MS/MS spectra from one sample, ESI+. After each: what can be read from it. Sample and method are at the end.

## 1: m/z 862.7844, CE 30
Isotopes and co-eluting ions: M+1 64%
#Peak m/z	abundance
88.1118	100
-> Best ion formula, uncertain: C54H104NO6+. Confidence 0.83. Observed at 1455 s.

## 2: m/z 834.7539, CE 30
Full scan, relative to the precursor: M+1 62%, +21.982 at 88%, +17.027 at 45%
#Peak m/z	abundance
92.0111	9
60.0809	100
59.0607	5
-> Best ion formula, uncertain: C52H100NO6+. Confidence 0.67. Observed at 1455 s.

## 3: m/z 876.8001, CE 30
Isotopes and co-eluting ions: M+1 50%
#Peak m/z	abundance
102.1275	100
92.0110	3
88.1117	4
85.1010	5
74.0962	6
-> Best ion formula, uncertain: C55H106NO6+. Class: Glycerolipids. Confidence 0.85. Observed at 1456 s.
Peak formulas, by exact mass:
  m/z 85.1010 C6H13+

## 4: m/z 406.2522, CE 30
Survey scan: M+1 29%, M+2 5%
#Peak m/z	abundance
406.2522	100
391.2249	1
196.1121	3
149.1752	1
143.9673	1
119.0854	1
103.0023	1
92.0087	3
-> The ion is C30H32N+. A better scan would help confirm this. Observed at 1456 s.

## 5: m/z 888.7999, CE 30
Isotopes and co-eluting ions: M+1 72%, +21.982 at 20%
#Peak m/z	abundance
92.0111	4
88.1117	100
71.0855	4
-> Best ion formula, uncertain: C56H106NO6+. Class: Glycerolipids. Confidence 0.83. Observed at 1457 s.

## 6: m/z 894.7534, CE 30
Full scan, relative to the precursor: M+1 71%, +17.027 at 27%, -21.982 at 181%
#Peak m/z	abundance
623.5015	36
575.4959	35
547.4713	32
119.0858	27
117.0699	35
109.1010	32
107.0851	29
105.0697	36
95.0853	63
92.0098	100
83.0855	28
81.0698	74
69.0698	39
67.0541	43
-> Best ion formula, uncertain: C57H100NO6+. Observed at 1457 s.
Peak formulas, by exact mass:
  m/z 623.5015 C41H67O4+
  m/z 547.4713 C35H63O4+
  m/z 119.0858 C9H11+
  m/z 117.0699 C9H9+
  m/z 109.1010 C8H13+
  m/z 107.0851 C8H11+
  m/z 105.0697 C8H9+
  m/z 95.0853 C7H11+
  m/z 83.0855 C6H11+
  m/z 81.0698 C6H9+
  m/z 69.0698 C5H9+
  m/z 67.0541 C5H7+

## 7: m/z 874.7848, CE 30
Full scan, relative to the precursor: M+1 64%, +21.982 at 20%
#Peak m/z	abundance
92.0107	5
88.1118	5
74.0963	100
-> Best ion formula, uncertain: C55H104NO6+. Confidence 0.82. Observed at 1459 s.

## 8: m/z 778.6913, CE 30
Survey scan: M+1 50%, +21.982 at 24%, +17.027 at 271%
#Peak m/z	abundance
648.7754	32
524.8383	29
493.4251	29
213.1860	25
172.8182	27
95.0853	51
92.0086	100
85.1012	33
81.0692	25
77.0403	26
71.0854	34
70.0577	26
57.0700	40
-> Best ion formula, uncertain: C48H92NO6+. Some main peaks are unassigned, so the spectrum may be mixed. Observed at 1460 s.

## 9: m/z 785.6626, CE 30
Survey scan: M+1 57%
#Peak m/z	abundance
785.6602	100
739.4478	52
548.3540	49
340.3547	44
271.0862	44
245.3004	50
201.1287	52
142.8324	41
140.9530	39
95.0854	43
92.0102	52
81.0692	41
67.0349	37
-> The ion is C48H90NaO6+. This ion alone may not settle the call. Some main peaks are unassigned, so the spectrum may be mixed. Observed at 1461 s.

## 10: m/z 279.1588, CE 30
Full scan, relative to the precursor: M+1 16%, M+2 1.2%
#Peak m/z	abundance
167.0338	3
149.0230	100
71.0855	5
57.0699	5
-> Tentatively MEHP, CCCCC(CC)COC(=O)c1ccccc1C(=O)O (C16H22O4, [M+H]+). Class: Benzene and substituted derivatives. Confidence 0.66. Observed at 1461 s.
Chance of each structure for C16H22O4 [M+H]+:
  MEHP, CCCCC(CC)COC(=O)c1ccccc1C(=O)O (0.66)
  Octyl hydrogen phthalate, CCCCCCCCOC(=O)c1ccccc1C(=O)O (0.04)
  something else (0.30)
Peak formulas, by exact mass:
  m/z 149.0230 C8H5O3+
  m/z 71.0855 C5H11+
  m/z 57.0699 C4H9+

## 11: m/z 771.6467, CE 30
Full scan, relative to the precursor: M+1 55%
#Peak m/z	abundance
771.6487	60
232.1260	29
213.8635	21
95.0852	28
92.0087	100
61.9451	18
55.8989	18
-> The ion is C47H88NaO6+. This ion alone may not settle the call. Observed at 1461 s.

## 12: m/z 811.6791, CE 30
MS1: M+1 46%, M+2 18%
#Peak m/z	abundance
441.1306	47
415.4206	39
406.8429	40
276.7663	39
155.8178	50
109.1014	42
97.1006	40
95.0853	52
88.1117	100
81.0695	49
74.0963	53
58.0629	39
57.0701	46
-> The ion is C50H92NaO6+. A better scan would help confirm this. Observed at 1461 s.

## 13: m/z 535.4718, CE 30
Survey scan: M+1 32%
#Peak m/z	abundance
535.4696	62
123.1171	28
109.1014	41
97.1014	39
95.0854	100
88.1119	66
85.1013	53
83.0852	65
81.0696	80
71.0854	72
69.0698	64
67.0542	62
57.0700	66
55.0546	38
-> Likely formula C34H64O5 ([M+H-H2O]+, ion C34H63O4+). Class: Glycerolipids. Confidence 0.79. Observed at 1463 s.
Peak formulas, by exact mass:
  m/z 535.4696 C34H63O4+ (precursor)
  m/z 123.1171 C9H15+
  m/z 109.1014 C8H13+
  m/z 97.1014 C7H13+
  m/z 95.0854 C7H11+
  m/z 85.1013 C6H13+
  m/z 83.0852 C6H11+
  m/z 81.0696 C6H9+
  m/z 71.0854 C5H11+
  m/z 69.0698 C5H9+
  m/z 67.0542 C5H7+
  m/z 57.0700 C4H9+
  m/z 55.0546 C4H7+

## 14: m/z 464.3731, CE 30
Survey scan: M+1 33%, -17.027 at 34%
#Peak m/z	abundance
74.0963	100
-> Best ion formula, uncertain: C28H50NO4+. Confidence 0.78. Observed at 1464 s.
Peak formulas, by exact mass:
  m/z 74.0963 C4H12N+

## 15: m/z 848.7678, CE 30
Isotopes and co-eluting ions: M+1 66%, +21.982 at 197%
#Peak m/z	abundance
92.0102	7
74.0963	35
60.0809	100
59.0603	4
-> Best ion formula, uncertain: C53H102NO6+. Confidence 0.84. Observed at 1464 s.

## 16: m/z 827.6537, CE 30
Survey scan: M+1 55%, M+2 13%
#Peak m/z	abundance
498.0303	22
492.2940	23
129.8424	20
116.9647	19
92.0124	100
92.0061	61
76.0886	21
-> Best ion formula, uncertain: C50H92KO6+. This ion alone may not settle the call. Some main peaks are unassigned, so the spectrum may be mixed. Observed at 1465 s.

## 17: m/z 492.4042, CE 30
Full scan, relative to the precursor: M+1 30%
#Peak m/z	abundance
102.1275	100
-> Best ion formula, uncertain: C30H54NO4+. Confidence 0.81. Observed at 1466 s.

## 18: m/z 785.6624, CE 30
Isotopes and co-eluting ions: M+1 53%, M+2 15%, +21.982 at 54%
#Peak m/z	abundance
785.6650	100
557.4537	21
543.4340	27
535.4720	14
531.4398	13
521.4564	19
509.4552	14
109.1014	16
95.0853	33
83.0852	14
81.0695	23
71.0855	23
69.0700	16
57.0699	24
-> Likely formula C48H90O6 ([M+Na]+, ion C48H90NaO6+). Class: Glycerolipids. Confidence 0.96. Observed at 1467 s.
Peak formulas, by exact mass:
  m/z 785.6650 C48H90NaO6+ (precursor)
  m/z 557.4537 C34H62NaO4+
  m/z 535.4720 C34H63O4+
  m/z 531.4398 C34H59O4+
  m/z 521.4564 C33H61O4+
  m/z 509.4552 C32H61O4+
  m/z 109.1014 C8H13+
  m/z 95.0853 C7H11+
  m/z 83.0852 C6H11+
  m/z 81.0695 C6H9+
  m/z 71.0855 C5H11+
  m/z 69.0700 C5H9+
  m/z 57.0699 C4H9+

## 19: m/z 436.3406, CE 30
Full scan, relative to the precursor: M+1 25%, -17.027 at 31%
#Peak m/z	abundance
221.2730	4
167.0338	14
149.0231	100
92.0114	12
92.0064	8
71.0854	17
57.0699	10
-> Likely formula C26H42O4 ([M+NH4]+, ion C26H46NO4+). Class: Benzene and substituted derivatives. Confidence 0.92. Observed at 1467 s.
Chance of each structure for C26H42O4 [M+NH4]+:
  Dinonyl phthalate, CCCCCCCCCOC(=O)c1ccccc1C(=O)OCCCCCCCCC (0.11)
  Octyl decyl phthalate, CCCCCCCCCCOC(=O)c1ccccc1C(=O)OCCCCCCCC (0.05)
  1-O-heptyl 2-O-undecyl benzene-1,2-dicarboxylate, CCCCCCCCCCCOC(=O)c1ccccc1C(=O)OCCCCCCC (0.04)
  bis(2-ethylheptyl) benzene-1,2-dicarboxylate, CCCCCC(CC)COC(=O)c1ccccc1C(=O)OCC(CC)CCCCC (0.03)
  something else (0.77)
Peak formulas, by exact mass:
  m/z 167.0338 C8H7O4+
  m/z 149.0231 C8H5O3+
  m/z 71.0854 C5H11+
  m/z 57.0699 C4H9+

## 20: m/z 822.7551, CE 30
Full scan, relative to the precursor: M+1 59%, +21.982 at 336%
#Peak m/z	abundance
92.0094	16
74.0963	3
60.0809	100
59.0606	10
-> The ion is C51H100NO6+. Class: Glycerolipids. A better scan would help confirm this. Confidence 0.96. Observed at 1468 s.

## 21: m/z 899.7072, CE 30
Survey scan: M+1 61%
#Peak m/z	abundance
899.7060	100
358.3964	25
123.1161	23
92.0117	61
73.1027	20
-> The ion is C57H96NaO6+. A better scan would help confirm this. Observed at 1470 s.

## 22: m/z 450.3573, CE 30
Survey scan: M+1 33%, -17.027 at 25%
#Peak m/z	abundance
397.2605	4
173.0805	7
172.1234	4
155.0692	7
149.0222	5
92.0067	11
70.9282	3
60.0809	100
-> The ion is C27H48NO4+. A better scan would help confirm this. Confidence 0.92. Observed at 1470 s.
Peak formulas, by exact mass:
  m/z 173.0805 C8H13O4+
  m/z 155.0692 C8H11O3+
  m/z 149.0222 C8H5O3+
  m/z 60.0809 C3H10N+

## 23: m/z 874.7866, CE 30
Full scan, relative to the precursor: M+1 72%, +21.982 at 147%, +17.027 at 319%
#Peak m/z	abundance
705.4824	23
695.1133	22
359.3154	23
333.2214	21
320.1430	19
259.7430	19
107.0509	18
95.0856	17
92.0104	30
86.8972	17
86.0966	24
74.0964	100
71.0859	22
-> Best ion formula, uncertain: C55H104NO6+. Confidence 0.89. Observed at 1470 s.
Peak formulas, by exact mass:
  m/z 359.3154 C21H43O4+
  m/z 333.2214 C24H29O+
  m/z 95.0856 C7H11+
  m/z 86.0966 C5H12N+
  m/z 74.0964 C4H12N+
  m/z 71.0859 C5H11+

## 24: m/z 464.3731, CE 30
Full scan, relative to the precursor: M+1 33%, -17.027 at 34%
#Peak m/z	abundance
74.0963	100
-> Best ion formula, uncertain: C28H50NO4+. Confidence 0.78. Observed at 1471 s.
Peak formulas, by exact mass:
  m/z 74.0963 C4H12N+

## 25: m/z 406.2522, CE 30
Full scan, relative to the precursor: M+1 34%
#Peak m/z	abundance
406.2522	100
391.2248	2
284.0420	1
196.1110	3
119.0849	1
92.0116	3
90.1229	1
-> The ion is C30H32N+. A better scan would help confirm this. Observed at 1471 s.

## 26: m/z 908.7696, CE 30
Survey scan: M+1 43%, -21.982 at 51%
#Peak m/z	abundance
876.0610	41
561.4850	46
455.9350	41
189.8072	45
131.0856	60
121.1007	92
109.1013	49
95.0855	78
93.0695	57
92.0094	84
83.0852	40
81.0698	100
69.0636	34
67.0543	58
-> Best ion formula, uncertain: C58H102NO6+. Observed at 1472 s.
Peak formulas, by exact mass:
  m/z 561.4850 C36H65O4+
  m/z 131.0856 C10H11+
  m/z 121.1007 C9H13+
  m/z 109.1013 C8H13+
  m/z 95.0855 C7H11+
  m/z 93.0695 C7H9+
  m/z 83.0852 C6H11+
  m/z 81.0698 C6H9+
  m/z 67.0543 C5H7+

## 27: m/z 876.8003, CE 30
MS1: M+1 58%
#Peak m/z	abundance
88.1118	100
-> Best ion formula, uncertain: C55H106NO6+. Confidence 0.84. Observed at 1472 s.

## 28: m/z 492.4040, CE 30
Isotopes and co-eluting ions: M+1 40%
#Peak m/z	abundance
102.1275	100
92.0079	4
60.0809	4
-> Best ion formula, uncertain: C30H54NO4+. Confidence 0.81. Observed at 1472 s.

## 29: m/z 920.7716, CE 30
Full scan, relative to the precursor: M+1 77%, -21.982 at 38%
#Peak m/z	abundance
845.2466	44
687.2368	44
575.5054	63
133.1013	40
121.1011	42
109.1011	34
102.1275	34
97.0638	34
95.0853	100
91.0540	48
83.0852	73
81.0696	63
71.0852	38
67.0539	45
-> Best ion formula, uncertain: C59H102NO6+. Confidence 0.51. Observed at 1473 s.
Peak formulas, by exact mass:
  m/z 575.5054 C40H65NO+•
  m/z 133.1013 C10H13+
  m/z 121.1011 C9H13+
  m/z 109.1011 C8H13+
  m/z 97.0638 C6H9O+
  m/z 95.0853 C7H11+
  m/z 91.0540 C7H7+
  m/z 83.0852 C6H11+
  m/z 81.0696 C6H9+
  m/z 71.0852 C5H11+
  m/z 67.0539 C5H7+

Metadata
Source: Mus musculus
Acquired on: Thermo Q Exactive Orbitrap
Preparation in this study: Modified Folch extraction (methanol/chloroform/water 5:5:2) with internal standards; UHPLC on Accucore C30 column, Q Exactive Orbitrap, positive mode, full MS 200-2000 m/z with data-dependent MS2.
Run details: genotype: wild type; material: differentiated adipocytes (cultured cells); time: 96 h; treatment: odd-chain fatty acid mix (FA 15:0, FA 17:0); strain: 3T3-L1; dose: 100 uM
Project: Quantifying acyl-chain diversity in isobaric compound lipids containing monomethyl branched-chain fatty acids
